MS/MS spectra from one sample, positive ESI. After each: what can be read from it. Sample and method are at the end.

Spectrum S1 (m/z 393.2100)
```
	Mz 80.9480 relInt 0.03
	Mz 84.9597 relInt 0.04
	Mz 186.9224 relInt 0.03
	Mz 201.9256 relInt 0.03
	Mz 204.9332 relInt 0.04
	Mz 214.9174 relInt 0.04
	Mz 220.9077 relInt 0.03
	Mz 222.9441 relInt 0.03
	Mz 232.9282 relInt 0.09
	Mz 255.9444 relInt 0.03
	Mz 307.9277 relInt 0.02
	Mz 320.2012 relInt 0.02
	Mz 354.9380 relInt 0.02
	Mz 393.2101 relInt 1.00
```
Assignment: Composition C16H34NaO9+; not identified further. This ion alone may not settle the call. CE 40.

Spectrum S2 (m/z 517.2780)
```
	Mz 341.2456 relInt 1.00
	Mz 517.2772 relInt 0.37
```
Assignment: Ion formula probably C27H42NaO8+. (p = 0.86). CE 20.
Peak assignments: 517.2772 C27H42NaO8+ precursor; 341.2456 C21H34NaO2+ (loss of C6H8O6)

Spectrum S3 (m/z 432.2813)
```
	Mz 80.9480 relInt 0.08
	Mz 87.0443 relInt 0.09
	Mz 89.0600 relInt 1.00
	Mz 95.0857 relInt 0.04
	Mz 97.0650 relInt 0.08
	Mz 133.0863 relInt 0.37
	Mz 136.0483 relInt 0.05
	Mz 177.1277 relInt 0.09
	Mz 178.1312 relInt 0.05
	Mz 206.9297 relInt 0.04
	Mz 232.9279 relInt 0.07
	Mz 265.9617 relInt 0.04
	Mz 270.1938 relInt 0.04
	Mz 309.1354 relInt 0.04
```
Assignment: [M+NH4]+ of C18H38O10, probably Nonaethylene glycol, OCCOCCOCCOCCOCCOCCOCCOCCOCCO. Class: Organooxygen compounds. A better scan would help confirm this. (p = 0.70). CE 40.
Peak assignments: 177.1277 C12H17O+; 133.0863 C6H13O3+ (*CCOCCOCCO); 97.0650 C6H9O+; 95.0857 C7H11+; 89.0600 C4H9O2+ (*CCOCCO); 87.0443 C4H7O2+
Chance of each structure for C18H38O10 [M+NH4]+: Nonaethylene glycol, OCCOCCOCCOCCOCCOCCOCCOCCOCCO, p=0.70; none of these, p=0.30

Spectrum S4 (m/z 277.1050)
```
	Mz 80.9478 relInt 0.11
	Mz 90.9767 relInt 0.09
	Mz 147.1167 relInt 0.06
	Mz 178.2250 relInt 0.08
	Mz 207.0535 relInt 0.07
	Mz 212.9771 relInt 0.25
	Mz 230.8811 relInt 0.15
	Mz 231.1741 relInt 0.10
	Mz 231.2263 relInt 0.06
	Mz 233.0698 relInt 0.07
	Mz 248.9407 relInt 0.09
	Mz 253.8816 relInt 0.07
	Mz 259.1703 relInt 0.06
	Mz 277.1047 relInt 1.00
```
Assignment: By mass alone: 147.1167 C11H15+. CE 20.

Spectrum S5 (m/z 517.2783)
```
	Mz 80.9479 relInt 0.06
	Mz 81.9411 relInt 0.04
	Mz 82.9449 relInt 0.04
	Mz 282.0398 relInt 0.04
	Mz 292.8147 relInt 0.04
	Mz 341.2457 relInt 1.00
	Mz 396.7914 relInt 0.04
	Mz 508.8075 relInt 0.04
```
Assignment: Ion formula probably C27H42NaO8+. (p = 0.55). CE 40.
Peak assignments: 341.2457 C21H34NaO2+ (loss of C6H8O6)

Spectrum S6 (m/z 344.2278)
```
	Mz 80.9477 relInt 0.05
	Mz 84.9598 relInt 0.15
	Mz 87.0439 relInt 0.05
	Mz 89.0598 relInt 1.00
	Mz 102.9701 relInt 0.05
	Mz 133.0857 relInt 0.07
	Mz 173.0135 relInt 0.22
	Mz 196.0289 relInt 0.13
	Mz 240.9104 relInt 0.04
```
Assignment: Tentatively heptaethylene glycol, OCCOCCOCCOCCOCCOCCOCCO (C14H30O8, [M+NH4]+). Class: Organooxygen compounds. (p = 0.69). CE 50.
Peak assignments: 133.0857 C6H13O3+; 89.0598 C4H9O2+; 87.0439 C4H7O2+
Chance of each structure for C14H30O8 [M+NH4]+: heptaethylene glycol, OCCOCCOCCOCCOCCOCCOCCO, p=0.69; none of these, p=0.31

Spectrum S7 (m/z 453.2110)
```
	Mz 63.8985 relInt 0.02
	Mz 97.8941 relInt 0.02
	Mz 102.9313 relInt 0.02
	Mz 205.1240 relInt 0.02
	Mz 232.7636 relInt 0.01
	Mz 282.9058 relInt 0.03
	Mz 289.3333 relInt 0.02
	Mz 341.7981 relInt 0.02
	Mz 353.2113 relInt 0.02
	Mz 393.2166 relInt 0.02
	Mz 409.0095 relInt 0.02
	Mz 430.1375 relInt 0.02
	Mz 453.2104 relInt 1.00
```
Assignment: Ion formula probably C18H38KO10+. This ion alone may not settle the call. CE 20.

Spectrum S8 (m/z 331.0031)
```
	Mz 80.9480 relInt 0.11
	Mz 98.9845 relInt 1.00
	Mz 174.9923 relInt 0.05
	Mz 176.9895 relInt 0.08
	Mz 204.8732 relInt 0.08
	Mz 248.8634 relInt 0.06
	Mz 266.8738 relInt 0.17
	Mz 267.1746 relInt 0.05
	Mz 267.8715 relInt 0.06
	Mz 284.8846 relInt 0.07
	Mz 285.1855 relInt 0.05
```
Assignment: Likely inorganic or metal-containing ion. (p = 0.80). CE 25.

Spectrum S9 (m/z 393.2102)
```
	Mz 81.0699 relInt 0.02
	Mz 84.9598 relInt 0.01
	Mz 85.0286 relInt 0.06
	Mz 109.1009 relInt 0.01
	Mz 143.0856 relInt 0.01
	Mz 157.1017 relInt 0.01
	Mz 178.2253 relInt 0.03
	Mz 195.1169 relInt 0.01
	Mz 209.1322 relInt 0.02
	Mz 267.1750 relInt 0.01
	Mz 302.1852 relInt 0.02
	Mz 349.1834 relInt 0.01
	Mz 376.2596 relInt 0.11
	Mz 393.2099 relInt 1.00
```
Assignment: Composition C16H34NaO9+; not identified further. This ion alone may not settle the call. CE 40.

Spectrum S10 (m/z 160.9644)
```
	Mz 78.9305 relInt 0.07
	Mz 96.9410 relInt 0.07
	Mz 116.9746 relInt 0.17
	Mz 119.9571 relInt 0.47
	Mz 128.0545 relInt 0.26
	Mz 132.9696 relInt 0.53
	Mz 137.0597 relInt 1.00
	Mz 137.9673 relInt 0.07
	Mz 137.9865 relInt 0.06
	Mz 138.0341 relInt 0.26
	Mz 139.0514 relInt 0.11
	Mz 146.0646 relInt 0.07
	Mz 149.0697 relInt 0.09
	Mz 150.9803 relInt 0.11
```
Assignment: Precursor loses CO to 132.9696, CO2 to 116.9746. CE 20.

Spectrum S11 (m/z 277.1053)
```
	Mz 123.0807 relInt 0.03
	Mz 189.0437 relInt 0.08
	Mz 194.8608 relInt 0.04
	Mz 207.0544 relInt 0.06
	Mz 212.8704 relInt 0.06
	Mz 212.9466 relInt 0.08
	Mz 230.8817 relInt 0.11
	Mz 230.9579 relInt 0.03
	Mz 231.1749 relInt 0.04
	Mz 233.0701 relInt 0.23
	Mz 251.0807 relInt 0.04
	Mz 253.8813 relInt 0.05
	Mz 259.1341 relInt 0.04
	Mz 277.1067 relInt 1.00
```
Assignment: By mass alone: 123.0807 C8H11O+. CE 20.

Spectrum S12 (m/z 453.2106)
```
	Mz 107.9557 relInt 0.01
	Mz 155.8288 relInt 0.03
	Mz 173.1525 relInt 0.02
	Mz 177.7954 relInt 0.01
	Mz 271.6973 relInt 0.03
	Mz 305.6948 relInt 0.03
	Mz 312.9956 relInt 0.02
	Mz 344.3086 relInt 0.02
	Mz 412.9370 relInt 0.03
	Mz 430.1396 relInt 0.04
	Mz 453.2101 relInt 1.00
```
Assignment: Composition C18H38KO10+; not identified further. This ion alone may not settle the call. CE 20.

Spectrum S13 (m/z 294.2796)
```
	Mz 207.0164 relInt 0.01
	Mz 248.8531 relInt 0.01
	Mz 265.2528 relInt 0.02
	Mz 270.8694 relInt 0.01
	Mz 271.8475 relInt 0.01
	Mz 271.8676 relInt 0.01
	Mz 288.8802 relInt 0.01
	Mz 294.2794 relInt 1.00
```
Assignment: Ion formula probably C19H36NO+. CE 20.

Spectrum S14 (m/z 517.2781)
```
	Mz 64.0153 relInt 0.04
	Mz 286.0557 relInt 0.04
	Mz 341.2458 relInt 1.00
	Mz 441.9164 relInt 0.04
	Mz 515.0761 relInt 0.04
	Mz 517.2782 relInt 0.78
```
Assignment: Ion formula probably C27H42NaO8+. (p = 0.75). CE 15.
Peak assignments: 517.2782 C27H42NaO8+ precursor; 341.2458 C21H34NaO2+ (loss of C6H8O6)

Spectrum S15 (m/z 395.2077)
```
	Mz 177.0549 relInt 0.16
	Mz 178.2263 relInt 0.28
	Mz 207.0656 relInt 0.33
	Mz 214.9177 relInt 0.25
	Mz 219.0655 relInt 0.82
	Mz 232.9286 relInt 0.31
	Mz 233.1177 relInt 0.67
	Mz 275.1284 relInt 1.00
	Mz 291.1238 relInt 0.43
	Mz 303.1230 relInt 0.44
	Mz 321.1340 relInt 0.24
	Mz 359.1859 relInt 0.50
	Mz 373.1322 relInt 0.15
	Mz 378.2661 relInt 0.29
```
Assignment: Precursor loses 2 H2O to 359.1859. Candidate ion formulas, none certain: C21H31O7+, score 0.15. CE 25.

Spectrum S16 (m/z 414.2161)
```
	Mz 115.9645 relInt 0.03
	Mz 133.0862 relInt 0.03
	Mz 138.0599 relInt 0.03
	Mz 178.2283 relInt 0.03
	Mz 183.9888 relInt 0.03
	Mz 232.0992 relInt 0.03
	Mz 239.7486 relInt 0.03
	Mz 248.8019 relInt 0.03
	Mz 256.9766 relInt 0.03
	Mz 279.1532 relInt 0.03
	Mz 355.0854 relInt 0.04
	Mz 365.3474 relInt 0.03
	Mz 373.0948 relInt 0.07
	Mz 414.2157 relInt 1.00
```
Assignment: Ion formula probably C21H33KN3O3+. This ion alone may not settle the call. CE 20.

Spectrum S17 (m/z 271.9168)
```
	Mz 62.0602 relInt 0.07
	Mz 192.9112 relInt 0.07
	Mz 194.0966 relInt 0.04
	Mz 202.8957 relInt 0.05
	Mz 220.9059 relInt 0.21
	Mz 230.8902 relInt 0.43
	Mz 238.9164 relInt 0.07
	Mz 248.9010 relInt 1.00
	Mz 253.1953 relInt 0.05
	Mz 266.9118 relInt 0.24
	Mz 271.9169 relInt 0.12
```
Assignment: Likely inorganic or metal-containing ion. (p = 0.80). CE 20.

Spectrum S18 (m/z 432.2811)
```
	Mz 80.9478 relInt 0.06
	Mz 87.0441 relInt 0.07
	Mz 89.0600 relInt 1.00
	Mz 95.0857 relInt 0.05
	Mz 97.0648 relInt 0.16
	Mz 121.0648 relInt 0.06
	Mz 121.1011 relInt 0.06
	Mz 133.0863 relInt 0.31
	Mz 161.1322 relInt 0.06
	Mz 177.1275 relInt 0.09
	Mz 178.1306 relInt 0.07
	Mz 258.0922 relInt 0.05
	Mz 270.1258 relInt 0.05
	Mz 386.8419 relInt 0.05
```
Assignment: [M+NH4]+ of C18H38O10, probably Nonaethylene glycol, OCCOCCOCCOCCOCCOCCOCCOCCOCCO. Class: Organooxygen compounds. (p = 0.73). CE 40.
Peak assignments: 177.1275 C12H17O+; 161.1322 C12H17+; 133.0863 C6H13O3+ (*CCOCCOCCO); 121.1011 C9H13+; 121.0648 C8H9O+; 97.0648 C6H9O+; 95.0857 C7H11+; 89.0600 C4H9O2+ (*CCOCCO); 87.0441 C4H7O2+
Chance of each structure for C18H38O10 [M+NH4]+: Nonaethylene glycol, OCCOCCOCCOCCOCCOCCOCCOCCOCCO, p=0.73; none of these, p=0.27

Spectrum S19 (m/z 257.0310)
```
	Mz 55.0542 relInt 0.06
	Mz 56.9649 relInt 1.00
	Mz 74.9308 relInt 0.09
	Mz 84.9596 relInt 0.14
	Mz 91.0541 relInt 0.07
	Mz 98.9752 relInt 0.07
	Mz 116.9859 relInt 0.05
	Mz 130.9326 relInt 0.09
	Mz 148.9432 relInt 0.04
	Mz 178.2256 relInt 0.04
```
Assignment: Likely inorganic or metal-containing ion. (p = 0.80). CE 80.

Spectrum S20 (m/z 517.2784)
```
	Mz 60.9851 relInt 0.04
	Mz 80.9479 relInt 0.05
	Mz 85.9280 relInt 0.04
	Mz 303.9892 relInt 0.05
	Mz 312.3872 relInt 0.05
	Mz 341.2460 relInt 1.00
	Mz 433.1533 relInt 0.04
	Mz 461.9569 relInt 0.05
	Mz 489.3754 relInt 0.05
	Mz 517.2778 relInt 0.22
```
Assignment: Composition C27H42NaO8+; not identified further. A better scan would help confirm this. (p = 0.94). CE 25.
Peak assignments: 517.2778 C27H42NaO8+ precursor; 341.2460 C21H34NaO2+ (loss of C6H8O6)

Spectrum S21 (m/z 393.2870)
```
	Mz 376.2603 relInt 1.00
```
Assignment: Ion formula probably C21H37N4O3+. (p = 0.78). CE 25.
Peak assignments: 376.2603 C21H34N3O3+ (loss of NH3)
Chance of each structure for C21H33N3O3 [M+NH4]+: CC(C)(C)C(=O)Nc1cc(NC(=O)C(C)(C)C)cc(NC(=O)C(C)(C)C)c1, p=0.38; CC(C)(C)C(=O)Nc1ccc(NC(=O)C(C)(C)C)c(NC(=O)C(C)(C)C)c1, p=0.05; CC(C)CC(=O)Nc1cc(NC(=O)C(C)(C)C)cc(NC(=O)C(C)(C)C)c1, p=0.04; none of these, p=0.53

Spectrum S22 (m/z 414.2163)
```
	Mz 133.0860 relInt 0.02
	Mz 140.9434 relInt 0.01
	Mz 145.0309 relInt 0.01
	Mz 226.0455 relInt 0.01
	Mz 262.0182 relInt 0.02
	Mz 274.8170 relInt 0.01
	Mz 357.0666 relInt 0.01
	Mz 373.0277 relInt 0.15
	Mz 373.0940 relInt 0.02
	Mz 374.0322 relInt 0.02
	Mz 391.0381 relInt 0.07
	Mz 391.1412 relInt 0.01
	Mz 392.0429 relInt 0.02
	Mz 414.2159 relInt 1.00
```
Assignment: Ion formula probably C21H33KN3O3+. This ion alone may not settle the call. CE 20.

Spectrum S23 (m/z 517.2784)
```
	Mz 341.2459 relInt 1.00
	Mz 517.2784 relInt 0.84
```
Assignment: Composition C27H42NaO8+; not identified further. A better scan would help confirm this. (p = 0.94). CE 15.
Peak assignments: 517.2784 C27H42NaO8+ precursor; 341.2459 C21H34NaO2+ (loss of C6H8O6)

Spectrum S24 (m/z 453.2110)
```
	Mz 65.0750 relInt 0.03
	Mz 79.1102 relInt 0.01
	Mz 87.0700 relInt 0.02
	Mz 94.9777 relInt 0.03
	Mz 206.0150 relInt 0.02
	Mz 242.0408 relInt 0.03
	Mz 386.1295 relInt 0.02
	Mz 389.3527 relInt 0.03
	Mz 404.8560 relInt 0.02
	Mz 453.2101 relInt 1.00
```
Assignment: Ion formula probably C18H38KO10+. This ion alone may not settle the call. CE 20.

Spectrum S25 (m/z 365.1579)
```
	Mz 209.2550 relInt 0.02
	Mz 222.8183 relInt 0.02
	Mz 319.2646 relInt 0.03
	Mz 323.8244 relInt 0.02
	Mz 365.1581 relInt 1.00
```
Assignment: Composition C14H30KO8+; not identified further. This ion alone may not settle the call. CE 20.

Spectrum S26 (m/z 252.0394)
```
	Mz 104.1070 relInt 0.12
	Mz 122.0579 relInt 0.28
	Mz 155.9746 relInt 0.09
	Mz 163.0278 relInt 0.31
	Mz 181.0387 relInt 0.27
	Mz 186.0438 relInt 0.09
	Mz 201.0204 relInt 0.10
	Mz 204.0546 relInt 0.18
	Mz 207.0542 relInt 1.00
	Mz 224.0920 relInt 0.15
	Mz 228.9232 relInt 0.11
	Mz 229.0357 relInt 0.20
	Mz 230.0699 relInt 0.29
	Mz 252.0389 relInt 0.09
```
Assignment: Likely inorganic or metal-containing ion. A better scan would help confirm this. (p = 0.78). CE 25.

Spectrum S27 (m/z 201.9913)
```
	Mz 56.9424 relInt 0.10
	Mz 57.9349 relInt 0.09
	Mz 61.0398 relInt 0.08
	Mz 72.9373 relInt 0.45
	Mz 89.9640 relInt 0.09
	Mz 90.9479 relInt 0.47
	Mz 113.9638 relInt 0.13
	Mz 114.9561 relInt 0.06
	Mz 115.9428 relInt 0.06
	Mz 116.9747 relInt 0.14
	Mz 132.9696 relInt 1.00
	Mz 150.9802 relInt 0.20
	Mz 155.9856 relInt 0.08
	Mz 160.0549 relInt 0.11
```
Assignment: Likely inorganic or metal-containing ion. (p = 0.80). CE 50.

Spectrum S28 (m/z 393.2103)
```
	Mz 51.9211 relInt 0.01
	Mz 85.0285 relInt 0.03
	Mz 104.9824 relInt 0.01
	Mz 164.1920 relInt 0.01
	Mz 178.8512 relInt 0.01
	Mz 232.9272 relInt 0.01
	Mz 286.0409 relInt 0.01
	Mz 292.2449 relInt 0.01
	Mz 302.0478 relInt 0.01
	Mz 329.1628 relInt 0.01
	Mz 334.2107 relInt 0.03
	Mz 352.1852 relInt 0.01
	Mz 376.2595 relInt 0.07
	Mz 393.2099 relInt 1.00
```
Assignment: Composition C16H34NaO9+; not identified further. This ion alone may not settle the call. CE 20.

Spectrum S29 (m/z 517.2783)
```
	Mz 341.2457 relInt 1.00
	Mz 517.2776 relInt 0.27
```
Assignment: Composition C27H42NaO8+; not identified further. A better scan would help confirm this. (p = 0.94). CE 20.
Peak assignments: 517.2776 C27H42NaO8+ precursor; 341.2457 C21H34NaO2+ (loss of C6H8O6)

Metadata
Species named by the depositors: Homo sapiens
Project: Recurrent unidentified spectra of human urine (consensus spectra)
